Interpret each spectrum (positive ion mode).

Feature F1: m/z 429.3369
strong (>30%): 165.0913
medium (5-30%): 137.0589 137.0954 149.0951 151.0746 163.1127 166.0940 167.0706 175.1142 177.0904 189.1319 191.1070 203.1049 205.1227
Tentative formulas, best first: C28H45O3+ (score 0.12, explains 35%). Elutes at 620 s.

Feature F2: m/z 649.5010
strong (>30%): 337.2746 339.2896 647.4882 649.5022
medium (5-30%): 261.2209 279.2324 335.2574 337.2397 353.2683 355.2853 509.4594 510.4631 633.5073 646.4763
Ion formula probably C37H70NaO7+. A better scan would help confirm this. Confidence 0.74. Elutes at 626 s.
Peak assignments: 649.5022 = C37H70NaO7+ (precursor) | 355.2853 = C21H39O4+ | 339.2896 = C21H39O3+ | 337.2746 = C21H37O3+ | 335.2574 = C19H36NaO3+ | 279.2324 = C18H31O2+ | 261.2209 = C18H29O+

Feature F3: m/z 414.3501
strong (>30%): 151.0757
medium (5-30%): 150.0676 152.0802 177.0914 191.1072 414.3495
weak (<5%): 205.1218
Tentative formulas, best first: C24H49NO2P+ (score 0.12, explains 67%). Elutes at 629 s.

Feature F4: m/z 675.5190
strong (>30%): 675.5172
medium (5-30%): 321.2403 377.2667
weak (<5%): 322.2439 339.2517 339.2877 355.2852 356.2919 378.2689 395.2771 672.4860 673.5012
Ion formula probably C39H72NaO7+. Confidence 0.50. Elutes at 644 s.
Peak assignments: 675.5172 = C39H72NaO7+ (precursor) | 395.2771 = C21H40NaO5+ | 377.2667 = C21H38NaO4+ | 355.2852 = C21H39O4+ | 339.2877 = C19H40NaO3+ | 339.2517 = C18H36NaO4+ | 321.2403 = C18H34NaO3+

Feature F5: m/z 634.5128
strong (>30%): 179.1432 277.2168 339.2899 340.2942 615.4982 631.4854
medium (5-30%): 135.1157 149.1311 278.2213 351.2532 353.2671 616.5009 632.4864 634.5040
Ion formula probably C39H69O6+. Elutes at 656 s.

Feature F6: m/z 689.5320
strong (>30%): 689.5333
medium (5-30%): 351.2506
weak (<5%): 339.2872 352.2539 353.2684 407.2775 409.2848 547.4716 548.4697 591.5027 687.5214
Ion formula probably C40H74NaO7+. Elutes at 657 s.
Peak assignments: 689.5333 = C40H74NaO7+ (precursor) | 407.2775 = C22H40NaO5+ | 353.2684 = C21H37O4+ | 351.2506 = C19H36NaO4+ | 339.2872 = C19H40NaO3+

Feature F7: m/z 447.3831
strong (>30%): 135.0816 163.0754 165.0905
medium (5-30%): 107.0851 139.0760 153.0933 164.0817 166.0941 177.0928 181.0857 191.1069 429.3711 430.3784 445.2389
Ion formula probably C29H51O3+. Another ion of the same compound would help confirm this. Confidence 0.74. Elutes at 659 s.
Peak assignments: 191.1069 = C12H15O2+ | 181.0857 = C10H13O3+ | 165.0905 = C10H13O2+ | 163.0754 = C10H11O2+ | 139.0760 = C8H11O2+ | 135.0816 = C9H11O+ | 107.0851 = C8H11+

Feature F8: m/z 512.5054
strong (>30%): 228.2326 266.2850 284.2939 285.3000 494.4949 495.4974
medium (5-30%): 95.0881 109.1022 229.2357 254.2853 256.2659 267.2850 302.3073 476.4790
Tentatively the lipid Cer 32:0;O2 (C32H65NO3, [M+H]+). Elutes at 662 s.

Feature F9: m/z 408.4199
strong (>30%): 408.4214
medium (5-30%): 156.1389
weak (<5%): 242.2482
Ion formula probably C27H54NO+. Confidence 0.61. Elutes at 663 s.
Peak assignments: 408.4214 = C27H54NO+ (precursor) | 242.2482 = C15H32NO+ loss of C12H22 | 156.1389 = C9H18NO+

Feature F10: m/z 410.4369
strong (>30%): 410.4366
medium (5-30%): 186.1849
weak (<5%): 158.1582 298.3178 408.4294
Ion C27H56NO+, likely [M+H]+ of C27H55NO; structure open. A better scan would help confirm this. Confidence 0.74. Elutes at 669 s.
Chance of each structure for C27H55NO [M+H]+: N-[(2R)-2-methylbutyl]docosanamide, CCCCCCCCCCCCCCCCCCCCCC(=O)NCC(C)CC (11%) | N-pentyldocosanamide, CCCCCCCCCCCCCCCCCCCCCC(=O)NCCCCC (6%) | CCCCCCCCCCCCCCCCCCCCCC(=O)NCCC(C)C (in silico) (3%) | none of these (80%)
Peak assignments: 186.1849 = C11H24NO+

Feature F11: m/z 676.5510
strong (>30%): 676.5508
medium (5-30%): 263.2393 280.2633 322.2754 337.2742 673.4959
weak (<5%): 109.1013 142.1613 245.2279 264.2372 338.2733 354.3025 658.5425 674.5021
Ion formula probably C41H74NO6+. Another ion of the same compound would help confirm this. Confidence 0.88. Elutes at 670 s.
Peak assignments: 676.5508 = C41H74NO6+ (precursor) | 658.5425 = C41H72NO5+ loss of H2O | 337.2742 = C21H37O3+ | 322.2754 = C20H36NO2+ | 280.2633 = C18H34NO+ | 109.1013 = C8H13+

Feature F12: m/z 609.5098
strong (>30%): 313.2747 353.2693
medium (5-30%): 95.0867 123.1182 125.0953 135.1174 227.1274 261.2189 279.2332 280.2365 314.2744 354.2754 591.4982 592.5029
Ion formula probably C37H69O6+. Elutes at 674 s.
Peak assignments: 591.4982 = C37H67O5+ loss of H2O | 353.2693 = C21H37O4+ | 313.2747 = C19H37O3+ | 279.2332 = C18H31O2+ | 227.1274 = C12H19O4+ | 135.1174 = C10H15+ | 95.0867 = C7H11+

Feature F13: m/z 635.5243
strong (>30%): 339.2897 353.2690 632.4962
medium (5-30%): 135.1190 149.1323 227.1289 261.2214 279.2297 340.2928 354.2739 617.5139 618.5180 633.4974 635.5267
Ion formula probably C39H71O6+. Elutes at 677 s.
Peak assignments: 635.5267 = C39H71O6+ (precursor) | 617.5139 = C39H69O5+ loss of H2O | 353.2690 = C21H37O4+ | 339.2897 = C21H39O3+ | 261.2214 = C18H29O+ | 227.1289 = C12H19O4+ | 149.1323 = C11H17+

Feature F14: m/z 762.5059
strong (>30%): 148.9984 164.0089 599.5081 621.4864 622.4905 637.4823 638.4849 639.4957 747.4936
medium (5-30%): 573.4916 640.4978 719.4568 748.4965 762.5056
Likely the lipid PE 36:4 (C41H74NO8P, [M+Na]+). Confidence 0.75. Elutes at 682 s.
Peak assignments: 762.5056 = C41H74NNaO8P+ (precursor) | 621.4864 = C39H66NaO4+ loss of C2H8NO4P | 573.4916 = C40H63NO+• | 164.0089 = C2H8NNaO4P+ | 148.9984 = C2H7NaO4P+

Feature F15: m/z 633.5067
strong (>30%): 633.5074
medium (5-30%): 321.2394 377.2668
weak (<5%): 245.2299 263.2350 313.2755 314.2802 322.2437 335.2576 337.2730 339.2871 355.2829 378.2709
Ion formula probably C37H70NaO6+. Elutes at 695 s.

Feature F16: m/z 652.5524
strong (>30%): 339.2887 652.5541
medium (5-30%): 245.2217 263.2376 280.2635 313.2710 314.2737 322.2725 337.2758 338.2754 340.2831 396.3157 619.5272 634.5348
Ion formula probably C39H74NO6+. Elutes at 695 s.

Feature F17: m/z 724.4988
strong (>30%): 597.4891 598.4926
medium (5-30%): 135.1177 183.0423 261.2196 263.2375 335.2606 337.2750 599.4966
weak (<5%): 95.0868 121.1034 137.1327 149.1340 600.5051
Ion C41H72O8P+, likely [M+H]+ of C41H71O8P; structure open. What was isolated is the M+1 isotope of that ion. Confidence 0.90. Elutes at 727 s.

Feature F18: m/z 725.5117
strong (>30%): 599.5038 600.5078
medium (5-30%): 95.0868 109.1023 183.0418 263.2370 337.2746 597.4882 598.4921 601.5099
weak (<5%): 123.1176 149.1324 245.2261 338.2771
Ion C41H74O8P+, likely [M+H]+ of C41H73O8P; structure open. Confidence 0.98. Elutes at 734 s.
Chance of each structure for C41H73O8P [M+H]+: CCCCCC=CCC=CCCCCCCCC(=O)OCC(COP(=O)(O)OCC)OC(=O)CCCCCCCC=CCC=CCCCCC (30%) | CCC=CCC=CCC=CCCCCCCCCCC(=O)OC(COC(=O)CCCCCCCC=CCCCCCC)COP(=O)(O)OCC (9%) | none of these (61%)
Peak assignments: 599.5038 = C39H67O4+ loss of C2H7O4P | 337.2746 = C21H37O3+ | 263.2370 = C18H31O+ | 183.0418 = C5H12O5P+ | 123.1176 = C9H15+ | 109.1023 = C8H13+

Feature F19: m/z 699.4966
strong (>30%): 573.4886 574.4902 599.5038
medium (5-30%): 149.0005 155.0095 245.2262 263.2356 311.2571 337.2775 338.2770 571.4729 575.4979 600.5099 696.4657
Ion C39H72O8P+, likely [M+H]+ of C39H71O8P; structure open. Class: Glycerophospholipids. Confidence 0.93. Elutes at 735 s.
Chance of each structure for C39H71O8P [M+H]+: CCCCCC=CCC=CCCCCCCCC(=O)OC(COC(=O)CCCCCCCC=CCCCCCC)COP(=O)(O)OCC (30%) | CCC=CCC=CCC=CCCCCCCCCCC(=O)OC(COC(=O)CCCCCCCCCCCCC)COP(=O)(O)OCC (4%) | CCCC=CCC=CCCCCCCCC(=O)OC(COC(=O)CCCCCCCC=CCCCCCCCC)COP(=O)(O)OCC (3%) | none of these (63%)
Peak assignments: 599.5038 = C39H67O4+ loss of H5O4P | 573.4886 = C37H65O4+ loss of C2H7O4P | 571.4729 = C37H63O4+ loss of C2H9O4P | 245.2262 = C18H29+ | 149.0005 = C4H6O4P+

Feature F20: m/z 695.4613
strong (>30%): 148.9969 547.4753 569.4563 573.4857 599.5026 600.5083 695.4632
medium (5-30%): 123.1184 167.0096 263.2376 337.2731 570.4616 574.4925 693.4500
Ion formula probably C37H69NaO8P+. Confidence 0.59. Elutes at 736 s.
Chance of each structure for C37H69O8P [M+Na]+: CCCCCCC=CCCCCCCCC(=O)OCC(COP(=O)(O)OCC)OC(=O)CCCCCCCC=CCCCCCC (11%) | none of these (89%)
Peak assignments: 695.4632 = C37H69NaO8P+ (precursor) | 599.5026 = C37H68NaO4+ loss of HO4P | 573.4857 = C35H66NaO4+ loss of C2H3O4P | 337.2731 = C19H38NaO3+ | 263.2376 = C18H31O+ | 148.9969 = C2H7NaO4P+

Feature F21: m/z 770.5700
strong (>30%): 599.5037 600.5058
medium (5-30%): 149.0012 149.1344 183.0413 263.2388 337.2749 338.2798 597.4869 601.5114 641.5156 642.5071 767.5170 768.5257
Likely the lipid PA 40:4 (C43H77O8P, [M+NH4]+). Confidence 0.74. Elutes at 738 s.
Peak assignments: 642.5071 = C33H73NO8P+ loss of C10H8 | 641.5156 = C41H69O5+ loss of C2H12NO3P | 599.5037 = C39H67O4+ loss of C4H14NO4P | 597.4869 = C32H70O7P+ loss of C11H11NO | 337.2749 = C21H37O3+ | 183.0413 = C5H12O5P+

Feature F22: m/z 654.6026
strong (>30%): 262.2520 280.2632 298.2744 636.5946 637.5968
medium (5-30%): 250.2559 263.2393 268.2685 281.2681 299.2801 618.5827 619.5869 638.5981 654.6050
Neutral losses: H2O to 636.5946, 2 H2O to 618.5827. Elutes at 739 s.

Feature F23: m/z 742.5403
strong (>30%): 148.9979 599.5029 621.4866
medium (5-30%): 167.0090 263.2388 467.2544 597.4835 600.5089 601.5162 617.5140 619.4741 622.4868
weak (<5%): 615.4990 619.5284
Composition C41H77NO8P+; not identified further. Confidence 0.91. Elutes at 740 s.
Chance of each structure for C41H73O8P [M+NH4]+: CCCCCC=CCC=CCCCCCCCC(=O)OCC(COP(=O)(O)OCC)OC(=O)CCCCCCCC=CCC=CCCCCC (30%) | CCCC=CCC=CCCCCCCCC(=O)OCC(COP(=O)(O)OCC)OC(=O)CCCCCCCCCC=CCC=CCCCCC (3%) | none of these (67%)
Peak assignments: 621.4866 = C34H70O7P+ loss of C7H7NO | 619.4741 = C37H66NO4P+• | 617.5140 = C39H69O5+ loss of C2H8NO3P | 615.4990 = C39H67O5+ loss of C2H10NO3P | 599.5029 = C39H67O4+ loss of C2H10NO4P

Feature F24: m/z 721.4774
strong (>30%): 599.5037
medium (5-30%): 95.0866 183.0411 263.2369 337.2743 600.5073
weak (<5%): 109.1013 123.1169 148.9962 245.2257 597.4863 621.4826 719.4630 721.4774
Ion C39H71NaO8P+, likely [M+Na]+ of C39H71O8P; structure open. Confidence 0.85. Elutes at 743 s.
Chance of each structure for C39H71O8P [M+Na]+: CCC=CCC=CCC=CCCCCCCCC(=O)OC(COC(=O)CCCCCCCCCCCCCCC)COP(=O)(O)OCC (30%) | CCCCCC=CCCCCCCCC(=O)OCC(COP(=O)(O)OCC)OC(=O)CCCCCCCC=CCC=CCCCCCC (5%) | CCC=CCC=CCC=CCCCCCCCCCC(=O)OC(COC(=O)CCCCCCCCCCCCC)COP(=O)(O)OCC (4%) | none of these (61%)
Peak assignments: 721.4774 = C39H71NaO8P+ (precursor) | 599.5037 = C37H68NaO4+ loss of C2H3O4P | 337.2743 = C21H37O3+ | 263.2369 = C18H31O+ | 95.0866 = C7H11+

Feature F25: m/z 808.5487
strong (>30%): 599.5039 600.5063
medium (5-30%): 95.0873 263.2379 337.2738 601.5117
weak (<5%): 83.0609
Tentatively the lipid PE 40:5;O2 (C45H80NO10P, [M+H-H2O]+). Confidence 0.61. Elutes at 749 s.
Peak assignments: 599.5039 = C39H67O4+ | 337.2738 = C21H37O3+ | 263.2379 = C18H31O+

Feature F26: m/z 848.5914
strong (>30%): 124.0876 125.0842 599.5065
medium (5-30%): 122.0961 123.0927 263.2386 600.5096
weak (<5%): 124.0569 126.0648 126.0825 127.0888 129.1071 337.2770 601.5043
Fragments with one fitting formula: 124.0876 C6H10N3+, 122.0961 C8H12N+. Elutes at 764 s.

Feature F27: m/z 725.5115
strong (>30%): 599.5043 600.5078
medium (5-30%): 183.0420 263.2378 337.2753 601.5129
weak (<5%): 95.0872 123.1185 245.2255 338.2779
Ion C41H74O8P+, likely [M+H]+ of C41H73O8P; structure open. Confidence 0.98. Elutes at 766 s.
Chance of each structure for C41H73O8P [M+H]+: CCCCCC=CCC=CCCCCCCCC(=O)OCC(COP(=O)(O)OCC)OC(=O)CCCCCCCC=CCC=CCCCCC (30%) | CCC=CCC=CCC=CCCCCCCCCCC(=O)OC(COC(=O)CCCCCCCC=CCCCCCC)COP(=O)(O)OCC (9%) | none of these (61%)
Peak assignments: 599.5043 = C39H67O4+ loss of C2H7O4P | 337.2753 = C21H37O3+ | 263.2378 = C18H31O+ | 183.0420 = C5H12O5P+

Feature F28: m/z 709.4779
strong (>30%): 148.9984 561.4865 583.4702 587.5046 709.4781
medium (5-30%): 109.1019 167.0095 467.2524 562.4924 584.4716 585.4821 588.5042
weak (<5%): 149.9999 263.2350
[M+Na]+ of C38H71O8P; probably CCCCCC=CCC=CCCCCCCCC(=O)OC(COC(=O)CCCCCCCCCCCCCC)COP(=O)(O)OCC or a near isomer. Class: Glycerophospholipids. Another ion of the same compound would help confirm this. Confidence 0.74. Elutes at 777 s.
Peak assignments: 709.4781 = C38H71NaO8P+ (precursor) | 561.4865 = C34H66NaO4+ loss of C4H5O4P | 263.2350 = C16H32NaO+ | 148.9984 = C2H7NaO4P+ | 109.1019 = C8H13+

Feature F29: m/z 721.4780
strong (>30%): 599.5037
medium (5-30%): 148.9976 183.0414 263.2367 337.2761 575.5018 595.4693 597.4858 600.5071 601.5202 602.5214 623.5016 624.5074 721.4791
Ion C39H71NaO8P+, likely [M+Na]+ of C39H71O8P; structure open. Confidence 0.85. Elutes at 777 s.
Chance of each structure for C39H71O8P [M+Na]+: CCC=CCC=CCC=CCCCCCCCC(=O)OC(COC(=O)CCCCCCCCCCCCCCC)COP(=O)(O)OCC (30%) | CCCCCC=CCCCCCCCC(=O)OCC(COP(=O)(O)OCC)OC(=O)CCCCCCCC=CCC=CCCCCCC (5%) | CCC=CCC=CCC=CCCCCCCCCCC(=O)OC(COC(=O)CCCCCCCCCCCCC)COP(=O)(O)OCC (4%) | none of these (61%)
Peak assignments: 721.4791 = C39H71NaO8P+ (precursor) | 623.5016 = C39H68NaO4+ loss of H3PO4 | 599.5037 = C37H68NaO4+ loss of C2H3O4P | 597.4858 = C37H66NaO4+ loss of C2H5O4P | 575.5018 = C35H68NaO4+ loss of C4H3O4P | 263.2367 = C18H31O+ | 148.9976 = C2H7NaO4P+

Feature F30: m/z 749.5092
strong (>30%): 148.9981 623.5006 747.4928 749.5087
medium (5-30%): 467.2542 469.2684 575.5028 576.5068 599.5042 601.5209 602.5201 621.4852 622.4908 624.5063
Ion C41H75NaO8P+, likely [M+Na]+ of C41H75O8P; structure open. Class: Glycerophospholipids. Confidence 0.96. Elutes at 786 s.
Chance of each structure for C41H75O8P [M+Na]+: CCCCCC=CCC=CCCCCCCCC(=O)OC(COC(=O)CCCCCCCC=CCCCCCCCC)COP(=O)(O)OCC (30%) | CCC=CCC=CCC=CCCCCCCCCCC(=O)OC(COC(=O)CCCCCCCCCCCCCCC)COP(=O)(O)OCC (8%) | CCCC=CCC=CCCCCCCCC(=O)OC(COC(=O)CCCCCCCCCC=CCCCCCCCC)COP(=O)(O)OCC (4%) | none of these (58%)
Peak assignments: 749.5087 = C41H75NaO8P+ (precursor) | 601.5209 = C39H69O4+ loss of C2H6NaO4P | 469.2684 = C23H43NaO6P+ | 467.2542 = C23H41NaO6P+ | 148.9981 = C2H7NaO4P+

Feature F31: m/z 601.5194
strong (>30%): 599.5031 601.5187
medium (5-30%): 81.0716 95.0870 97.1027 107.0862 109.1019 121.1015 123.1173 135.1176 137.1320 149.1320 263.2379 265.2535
Composition C39H69O4+; not identified further. Confidence 0.96. Elutes at 787 s.
Peak assignments: 601.5187 = C39H69O4+ (precursor) | 265.2535 = C18H33O+ | 263.2379 = C18H31O+ | 149.1320 = C11H17+ | 137.1320 = C10H17+ | 135.1176 = C10H15+ | 123.1173 = C9H15+ | 121.1015 = C9H13+ | 109.1019 = C8H13+ | 107.0862 = C8H11+

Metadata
Source given for the study: food metagenome
Mass spectrometer: maXis
Sample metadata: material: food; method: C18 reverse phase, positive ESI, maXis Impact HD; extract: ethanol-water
Project: GFOP - Food - Plate1-26;28
Tags: Food, Global FoodOmics, GFOP, Beverage
